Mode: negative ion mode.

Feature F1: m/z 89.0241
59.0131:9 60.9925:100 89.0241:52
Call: C3H5O3-; most likely C3H6O3 as [M-H]-. No structure assigned. A better scan would help confirm this. The spectrum may be mixed. RT = 574 s Energy setting: 40.
Peak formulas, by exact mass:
- 89.0241 C3H5O3- (precursor)
- 60.9925 CHO3-
- 59.0131 C2H3O2-
Ranked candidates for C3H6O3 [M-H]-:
- 32% Lactic acid, CC(O)C(=O)O
- 13% Dihydroxyacetone, O=C(CO)CO
- 8% oxetane-2,2-diol, OC1(O)CCO1
- 6% 3-hydroxypropionic acid, O=C(O)CCO
- 5% prop-2-ene-1,1,1-triol, C=CC(O)(O)O
- 36% none of these

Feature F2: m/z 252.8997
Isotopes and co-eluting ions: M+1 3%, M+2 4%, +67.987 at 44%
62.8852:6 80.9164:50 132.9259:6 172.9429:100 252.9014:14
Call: Reads as inorganic or metal-containing ion. RT = 575 s Energy setting: 40.

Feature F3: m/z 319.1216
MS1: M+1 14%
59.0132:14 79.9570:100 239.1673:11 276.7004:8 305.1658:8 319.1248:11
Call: Formula candidates: C14H23O6S- (44% of fragment height). RT = 578 s Energy setting: 40.

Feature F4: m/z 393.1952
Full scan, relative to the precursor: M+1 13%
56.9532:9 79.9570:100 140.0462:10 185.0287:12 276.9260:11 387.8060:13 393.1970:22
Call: C18H33O7S-; most likely C18H34O7S as [M-H]-. No structure assigned. A better scan would help confirm this. RT = 580 s Energy setting: 40.
Peak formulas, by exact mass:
- 393.1970 C18H33O7S- (precursor)
- 185.0287 C8H9O3S-

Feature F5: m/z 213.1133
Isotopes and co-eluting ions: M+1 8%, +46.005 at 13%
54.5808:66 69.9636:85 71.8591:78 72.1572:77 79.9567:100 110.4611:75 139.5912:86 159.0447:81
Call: Tentative composition C11H17O4-. Much of the strong signal is not assigned to this ion. RT = 581 s Energy setting: 40.

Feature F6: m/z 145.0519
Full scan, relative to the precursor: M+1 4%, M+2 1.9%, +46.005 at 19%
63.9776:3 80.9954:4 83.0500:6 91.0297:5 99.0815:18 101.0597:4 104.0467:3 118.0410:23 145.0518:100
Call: Tentative composition C7H5N4-. RT = 582 s Energy setting: 40.

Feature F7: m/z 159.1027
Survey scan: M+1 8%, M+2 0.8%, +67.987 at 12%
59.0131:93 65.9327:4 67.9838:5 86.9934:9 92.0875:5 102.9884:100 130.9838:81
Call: Ion formula C8H15O3-; adduct and structure open. Much of the strong signal is not assigned to this ion. RT = 583 s Energy setting: 40.

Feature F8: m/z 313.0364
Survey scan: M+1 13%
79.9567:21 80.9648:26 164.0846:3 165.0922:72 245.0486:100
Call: C11H14NaO7S-; most likely C10H14O5S as [M-H+HCOONa]-. No structure assigned. Likely class: Organic sulfuric acids and derivatives. This ion alone may not settle the call. RT = 585 s Energy setting: 40.
Peak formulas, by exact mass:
- 245.0486 C10H13O5S-
- 165.0922 C10H13O2-
- 80.9648 HO3S-

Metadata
Species: Canis lupus familiaris
MS platform: Thermo Q Exactive Orbitrap
Material: serum
Sample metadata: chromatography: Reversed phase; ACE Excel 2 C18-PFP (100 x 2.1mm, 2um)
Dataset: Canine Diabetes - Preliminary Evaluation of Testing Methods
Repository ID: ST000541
